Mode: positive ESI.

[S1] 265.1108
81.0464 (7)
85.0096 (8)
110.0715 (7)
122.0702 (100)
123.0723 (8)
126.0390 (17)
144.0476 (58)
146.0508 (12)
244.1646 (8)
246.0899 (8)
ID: Composition C12H17N4OS+; not identified further. RT = 0.9 min

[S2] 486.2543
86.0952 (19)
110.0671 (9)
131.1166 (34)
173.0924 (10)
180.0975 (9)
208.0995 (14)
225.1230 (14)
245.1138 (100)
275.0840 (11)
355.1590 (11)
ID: Ion formula probably C21H36N5O8+. Estimated probability 0.56. RT = 1.1 min.
Annotated peaks: 355.1590 C15H23N4O6+ | 245.1138 C10H17N2O5+ | 225.1230 C11H17N2O3+ | 208.0995 C14H12N2+• | 180.0975 C5H14N3O4+ | 173.0924 C7H13N2O3+

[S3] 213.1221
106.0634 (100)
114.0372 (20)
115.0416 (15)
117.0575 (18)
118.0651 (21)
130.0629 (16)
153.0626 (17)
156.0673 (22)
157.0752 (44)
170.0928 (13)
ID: Tentative formulas, best first: C10H17N2O3+ (62% of fragment height). RT = 1.7 min

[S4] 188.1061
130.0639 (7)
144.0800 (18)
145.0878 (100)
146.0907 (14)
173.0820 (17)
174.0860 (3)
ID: Ion formula probably C12H14NO+. May be an in-source fragment. Estimated probability 0.88. RT = 2.4 min.
Annotated peaks: 145.0878 C10H11N+• | 144.0800 C10H10N+

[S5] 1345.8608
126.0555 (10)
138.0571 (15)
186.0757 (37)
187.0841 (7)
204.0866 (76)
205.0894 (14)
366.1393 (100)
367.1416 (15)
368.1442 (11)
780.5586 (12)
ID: Low-mass fragments fit 126.0555 C6H8NO2+. RT = 5.1 min

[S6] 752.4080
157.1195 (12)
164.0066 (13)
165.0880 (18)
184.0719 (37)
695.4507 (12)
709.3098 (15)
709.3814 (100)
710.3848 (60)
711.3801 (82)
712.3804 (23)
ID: Unknown. RT = 7.2 min

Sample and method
Species: Mus musculus
MS platform: impact
Study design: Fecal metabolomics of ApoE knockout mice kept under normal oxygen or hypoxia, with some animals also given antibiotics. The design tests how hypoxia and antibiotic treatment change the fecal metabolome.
Material: feces
Genotype: ApoE knockout
Study: ApoE-Knockout Mice Hypoxia Antibiotics
Accession: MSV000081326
